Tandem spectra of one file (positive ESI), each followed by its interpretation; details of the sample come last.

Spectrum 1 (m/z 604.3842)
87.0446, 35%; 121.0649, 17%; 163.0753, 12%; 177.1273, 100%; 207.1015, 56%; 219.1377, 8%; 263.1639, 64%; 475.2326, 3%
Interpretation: [M+NH4]+ of C34H50O8, probably Cc1cc(CCC(=O)OCCOCCOCCOC(=O)CCc2cc(C)c(O)c(C(C)(C)C)c2)cc(C(C)(C)C)c1O. Likely class: Benzene and substituted derivatives. RT 646 s.
Ranked candidates for C34H50O8 [M+NH4]+: Cc1cc(CCC(=O)OCCOCCOCCOC(=O)CCc2cc(C)c(O)c(C(C)(C)C)c2)cc(C(C)(C)C)c1O 0.85; none of these 0.15
Peaks: 87.0446: C4H7O2+; 121.0649: C8H9O+; 163.0753: C10H11O2+; 177.1273: C12H17O+; 207.1015: C12H15O3+; 219.1377: C14H19O2+; 263.1639: C16H23O3+

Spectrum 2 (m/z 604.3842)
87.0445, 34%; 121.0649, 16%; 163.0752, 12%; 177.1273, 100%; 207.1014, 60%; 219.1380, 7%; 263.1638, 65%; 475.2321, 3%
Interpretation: [M+NH4]+ of C34H50O8, probably Cc1cc(CCC(=O)OCCOCCOCCOC(=O)CCc2cc(C)c(O)c(C(C)(C)C)c2)cc(C(C)(C)C)c1O. Likely class: Benzene and substituted derivatives. RT 639 s.
Ranked candidates for C34H50O8 [M+NH4]+: Cc1cc(CCC(=O)OCCOCCOCCOC(=O)CCc2cc(C)c(O)c(C(C)(C)C)c2)cc(C(C)(C)C)c1O 0.85; none of these 0.15
Peaks: 87.0445: C4H7O2+; 121.0649: C8H9O+; 163.0752: C10H11O2+; 177.1273: C12H17O+; 207.1014: C12H15O3+; 219.1380: C14H19O2+

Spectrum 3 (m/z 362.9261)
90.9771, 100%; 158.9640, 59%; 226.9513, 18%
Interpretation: Likely inorganic or metal-containing ion. RT 642 s.

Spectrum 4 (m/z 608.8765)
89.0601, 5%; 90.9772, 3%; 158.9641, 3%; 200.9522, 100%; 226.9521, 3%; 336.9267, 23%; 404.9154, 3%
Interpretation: Likely inorganic or metal-containing ion. RT 631 s.

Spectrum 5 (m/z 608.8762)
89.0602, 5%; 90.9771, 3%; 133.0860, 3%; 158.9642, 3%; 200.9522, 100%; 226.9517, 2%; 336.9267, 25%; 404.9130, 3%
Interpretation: Likely inorganic or metal-containing ion. RT 624 s.

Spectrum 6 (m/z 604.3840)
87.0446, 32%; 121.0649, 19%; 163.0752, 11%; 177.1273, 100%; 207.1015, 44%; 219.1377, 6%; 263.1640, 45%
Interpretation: [M+NH4]+ of C34H50O8, probably Cc1cc(CCC(=O)OCCOCCOCCOC(=O)CCc2cc(C)c(O)c(C(C)(C)C)c2)cc(C(C)(C)C)c1O. Likely class: Benzene and substituted derivatives. RT 633 s.
Ranked candidates for C34H50O8 [M+NH4]+: Cc1cc(CCC(=O)OCCOCCOCCOC(=O)CCc2cc(C)c(O)c(C(C)(C)C)c2)cc(C(C)(C)C)c1O 0.85; none of these 0.15
Peaks: 87.0446: C4H7O2+; 121.0649: C8H9O+; 163.0752: C10H11O2+; 177.1273: C12H17O+; 207.1015: C12H15O3+; 219.1377: C14H19O2+; 263.1640: C16H23O3+

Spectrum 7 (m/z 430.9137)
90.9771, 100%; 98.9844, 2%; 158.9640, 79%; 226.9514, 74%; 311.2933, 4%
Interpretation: Probably not a sample metabolite as such: salt cluster ion, C6H6O12Na7+. RT 604 s.

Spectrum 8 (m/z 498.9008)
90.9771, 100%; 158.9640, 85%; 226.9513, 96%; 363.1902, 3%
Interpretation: Probably not a sample metabolite as such: salt cluster ion, C7H3O10F6Na6+. RT 625 s.

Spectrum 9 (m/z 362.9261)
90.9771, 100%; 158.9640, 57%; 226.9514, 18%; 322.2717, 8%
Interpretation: Likely inorganic or metal-containing ion. RT 617 s.

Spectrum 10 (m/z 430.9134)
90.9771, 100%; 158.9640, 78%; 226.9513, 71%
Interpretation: Probably not a sample metabolite as such: salt cluster ion, C6H6O12Na7+. RT 640 s.

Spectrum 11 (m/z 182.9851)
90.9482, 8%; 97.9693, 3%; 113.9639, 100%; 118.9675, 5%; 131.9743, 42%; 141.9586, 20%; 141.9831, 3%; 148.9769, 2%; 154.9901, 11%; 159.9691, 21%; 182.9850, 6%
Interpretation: Likely inorganic or metal-containing ion. RT 626 s.

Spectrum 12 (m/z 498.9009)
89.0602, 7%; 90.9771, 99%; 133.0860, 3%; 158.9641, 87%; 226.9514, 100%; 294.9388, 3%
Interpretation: Probably not a sample metabolite as such: salt cluster ion, C7H3O10F6Na6+. RT 631 s.

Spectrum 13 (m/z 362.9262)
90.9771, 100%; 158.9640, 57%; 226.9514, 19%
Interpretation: Likely inorganic or metal-containing ion. RT 630 s.

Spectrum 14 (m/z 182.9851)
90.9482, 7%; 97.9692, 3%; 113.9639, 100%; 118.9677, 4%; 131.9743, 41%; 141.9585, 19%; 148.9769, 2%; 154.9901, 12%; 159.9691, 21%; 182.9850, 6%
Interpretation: Likely inorganic or metal-containing ion. RT 632 s.

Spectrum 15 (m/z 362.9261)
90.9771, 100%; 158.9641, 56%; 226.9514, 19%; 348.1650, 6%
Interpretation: Likely inorganic or metal-containing ion. RT 636 s.

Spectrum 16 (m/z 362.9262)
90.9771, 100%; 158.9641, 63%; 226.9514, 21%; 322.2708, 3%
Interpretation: Likely inorganic or metal-containing ion. RT 611 s.

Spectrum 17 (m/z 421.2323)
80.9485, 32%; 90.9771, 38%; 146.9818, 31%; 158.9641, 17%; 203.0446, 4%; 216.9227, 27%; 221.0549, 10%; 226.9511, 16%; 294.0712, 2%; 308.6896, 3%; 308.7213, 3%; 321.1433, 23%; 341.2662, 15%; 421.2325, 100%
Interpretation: Ion formula C18H39NaO7P+; adduct and structure open. RT 628 s.

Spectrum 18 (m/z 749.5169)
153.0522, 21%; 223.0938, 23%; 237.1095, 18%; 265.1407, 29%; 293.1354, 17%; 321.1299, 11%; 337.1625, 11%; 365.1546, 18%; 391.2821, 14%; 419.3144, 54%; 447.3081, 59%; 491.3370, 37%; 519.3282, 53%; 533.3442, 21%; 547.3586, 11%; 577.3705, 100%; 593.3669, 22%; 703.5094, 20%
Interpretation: Likely formula C41H74O10 ([M+Na]+, ion C41H74NaO10+). RT 641 s.

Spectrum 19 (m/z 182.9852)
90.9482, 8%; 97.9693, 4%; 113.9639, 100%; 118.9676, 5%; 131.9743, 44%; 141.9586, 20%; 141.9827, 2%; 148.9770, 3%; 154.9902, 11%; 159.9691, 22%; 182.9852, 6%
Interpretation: Likely inorganic or metal-containing ion. RT 612 s.

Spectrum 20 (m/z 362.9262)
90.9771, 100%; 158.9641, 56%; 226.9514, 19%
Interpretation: Likely inorganic or metal-containing ion. RT 606 s.

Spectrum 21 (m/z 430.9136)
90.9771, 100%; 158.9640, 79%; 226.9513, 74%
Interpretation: Probably not a sample metabolite as such: salt cluster ion, C6H6O12Na7+. RT 633 s.

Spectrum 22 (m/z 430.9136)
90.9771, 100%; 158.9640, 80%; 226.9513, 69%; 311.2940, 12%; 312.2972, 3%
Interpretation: Probably not a sample metabolite as such: salt cluster ion, C6H6O12Na7+. RT 616 s.

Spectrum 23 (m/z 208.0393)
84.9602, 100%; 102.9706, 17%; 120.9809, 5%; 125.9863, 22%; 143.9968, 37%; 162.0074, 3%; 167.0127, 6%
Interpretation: Probably not a sample metabolite as such: calcium adduct ion, CaC7H10N3O2+. RT 601 s.

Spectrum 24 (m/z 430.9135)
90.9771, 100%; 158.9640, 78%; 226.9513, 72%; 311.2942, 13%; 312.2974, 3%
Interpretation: Probably not a sample metabolite as such: salt cluster ion, C6H6O12Na7+. RT 621 s.

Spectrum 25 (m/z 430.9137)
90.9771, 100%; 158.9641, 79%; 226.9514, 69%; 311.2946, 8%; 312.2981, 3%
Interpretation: Probably not a sample metabolite as such: salt cluster ion, C6H6O12Na7+. RT 609 s.

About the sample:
Mass spectrometer: Q Exactive
Run details: run type: standard; method: Q Exactive, positive mode, top5 DDA; material: standard 7-hydroxy-L-NGG
Title: Pseudonitzschia Cell Extracts 191228
Tags: Pseudo-Nitzschia, Metabolomics, GNPS
